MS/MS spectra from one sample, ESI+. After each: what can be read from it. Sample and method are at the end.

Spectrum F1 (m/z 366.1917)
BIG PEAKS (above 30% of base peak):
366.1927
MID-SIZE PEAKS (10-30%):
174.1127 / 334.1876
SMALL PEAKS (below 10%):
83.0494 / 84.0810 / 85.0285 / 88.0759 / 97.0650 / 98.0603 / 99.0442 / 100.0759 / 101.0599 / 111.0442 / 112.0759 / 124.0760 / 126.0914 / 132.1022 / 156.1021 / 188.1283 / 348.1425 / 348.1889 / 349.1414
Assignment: Ion formula probably C19H28NO6+. Estimated probability 0.56. Elutes at 0.7 min.
Peak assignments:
  83.0494 C5H7O+
  84.0810 C5H10N+
  85.0285 C4H5O2+
  88.0759 C4H10NO+
  97.0650 C6H9O+
  98.0603 C5H8NO+
  99.0442 C5H7O2+
  100.0759 C5H10NO+
  101.0599 C5H9O2+
  111.0442 C6H7O2+
  112.0759 C6H10NO+
  124.0760 C7H10NO+
  126.0914 C7H12NO+
  132.1022 C6H14NO2+
  156.1021 C8H14NO2+
  174.1127 C8H16NO3+
  188.1283 C9H18NO3+
  366.1927 C19H28NO6+ (precursor)

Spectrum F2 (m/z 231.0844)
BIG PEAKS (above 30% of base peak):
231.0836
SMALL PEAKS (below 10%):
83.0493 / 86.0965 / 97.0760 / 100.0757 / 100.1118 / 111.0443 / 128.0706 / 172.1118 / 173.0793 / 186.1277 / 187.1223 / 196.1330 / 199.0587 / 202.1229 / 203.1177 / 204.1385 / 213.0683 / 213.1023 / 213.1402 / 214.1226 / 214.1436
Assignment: Precursor loses CH4O to 199.0587. Fragments with one fitting formula: 128.0706 C6H10NO2+, 100.0757 C5H10NO+, 97.0760 C5H9N2+. Elutes at 0.7 min.

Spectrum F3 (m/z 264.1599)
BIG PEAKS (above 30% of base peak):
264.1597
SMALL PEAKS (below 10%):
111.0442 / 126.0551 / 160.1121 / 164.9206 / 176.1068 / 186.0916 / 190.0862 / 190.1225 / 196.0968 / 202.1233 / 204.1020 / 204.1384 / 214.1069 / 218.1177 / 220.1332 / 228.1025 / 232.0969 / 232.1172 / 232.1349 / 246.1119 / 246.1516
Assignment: Ion formula probably C15H22NO3+. Estimated probability 0.69. Elutes at 0.7 min.
Peak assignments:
  111.0442 C6H7O2+
  126.0551 C6H8NO2+
  160.1121 C11H14N+
  176.1068 C11H14NO+
  186.0916 C12H12NO+
  190.0862 C11H12NO2+
  190.1225 C12H16NO+
  196.0968 C10H14NO3+
  202.1233 C13H16NO+
  204.1020 C12H14NO2+
  204.1384 C13H18NO+
  218.1177 C13H16NO2+
  220.1332 C13H18NO2+
  264.1597 C15H22NO3+ (precursor)

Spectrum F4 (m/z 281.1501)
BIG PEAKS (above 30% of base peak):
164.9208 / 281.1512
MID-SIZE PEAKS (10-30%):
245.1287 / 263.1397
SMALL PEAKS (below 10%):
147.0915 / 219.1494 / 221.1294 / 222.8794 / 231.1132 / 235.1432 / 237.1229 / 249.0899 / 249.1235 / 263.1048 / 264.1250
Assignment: Ion formula probably C14H21N2O4+. A better scan would help confirm this. Elutes at 0.7 min.

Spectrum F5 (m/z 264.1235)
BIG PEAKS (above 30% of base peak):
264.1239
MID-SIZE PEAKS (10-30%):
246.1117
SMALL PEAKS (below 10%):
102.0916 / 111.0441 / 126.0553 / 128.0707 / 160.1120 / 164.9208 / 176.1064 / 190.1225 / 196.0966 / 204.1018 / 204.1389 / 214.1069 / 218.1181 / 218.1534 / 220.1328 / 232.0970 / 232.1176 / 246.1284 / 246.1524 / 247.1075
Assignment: Ion formula probably C14H18NO4+. Estimated probability 0.88. Elutes at 0.7 min.
Peak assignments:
  102.0916 C5H12NO+
  111.0441 C6H7O2+
  126.0553 C6H8NO2+
  128.0707 C6H10NO2+
  160.1120 C11H14N+
  176.1064 C11H14NO+
  190.1225 C12H16NO+
  196.0966 C10H14NO3+
  204.1018 C12H14NO2+
  214.1069 C10H16NO4+
  218.1181 C13H16NO2+
  220.1328 C13H18NO2+
  232.0970 C13H14NO3+
  246.1117 C14H16NO3+
  264.1239 C14H18NO4+ (precursor)

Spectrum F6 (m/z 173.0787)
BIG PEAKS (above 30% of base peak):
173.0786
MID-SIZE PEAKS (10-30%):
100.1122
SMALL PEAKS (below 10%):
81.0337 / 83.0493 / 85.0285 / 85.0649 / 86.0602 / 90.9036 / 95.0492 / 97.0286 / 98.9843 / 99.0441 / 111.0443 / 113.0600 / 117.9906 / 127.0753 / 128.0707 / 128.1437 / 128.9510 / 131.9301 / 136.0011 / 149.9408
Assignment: Ion formula probably C6H14NaO4+. This ion alone may not settle the call. Elutes at 0.7 min.

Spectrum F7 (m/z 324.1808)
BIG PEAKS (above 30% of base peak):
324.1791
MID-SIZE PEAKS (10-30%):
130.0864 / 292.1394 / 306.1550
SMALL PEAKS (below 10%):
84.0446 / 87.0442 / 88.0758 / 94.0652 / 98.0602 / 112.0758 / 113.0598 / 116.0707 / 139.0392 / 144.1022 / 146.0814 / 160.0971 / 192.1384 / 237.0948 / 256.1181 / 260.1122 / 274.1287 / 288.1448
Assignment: Ion formula probably C17H26NO5+. A better scan would help confirm this. Estimated probability 0.71. Elutes at 0.7 min.
Peak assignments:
  84.0446 C4H6NO+
  87.0442 C4H7O2+
  88.0758 C4H10NO+
  94.0652 C6H8N+
  98.0602 C5H8NO+
  112.0758 C6H10NO+
  113.0598 C6H9O2+
  116.0707 C5H10NO2+
  130.0864 C6H12NO2+
  139.0392 C7H7O3+
  144.1022 C7H14NO2+
  146.0814 C6H12NO3+
  160.0971 C7H14NO3+
  192.1384 C12H18NO+
  256.1181 C12H18NO5+
  324.1791 C17H26NO5+ (precursor)

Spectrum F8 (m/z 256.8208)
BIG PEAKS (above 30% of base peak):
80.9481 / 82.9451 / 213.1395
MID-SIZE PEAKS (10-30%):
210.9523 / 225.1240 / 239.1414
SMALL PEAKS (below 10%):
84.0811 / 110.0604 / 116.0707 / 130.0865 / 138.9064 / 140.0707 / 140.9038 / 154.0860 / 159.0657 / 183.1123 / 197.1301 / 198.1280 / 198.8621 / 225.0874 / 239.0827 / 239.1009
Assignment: Reads as inorganic or metal-containing ion. A better scan would help confirm this. Estimated probability 0.78. Elutes at 0.7 min.

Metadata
Source given for the study: Ocean Environmental Samples
Mass spectrometer: Q Exactive
Sample: method: Q Exactive
Study: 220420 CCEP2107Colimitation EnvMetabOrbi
Tags: Ocean
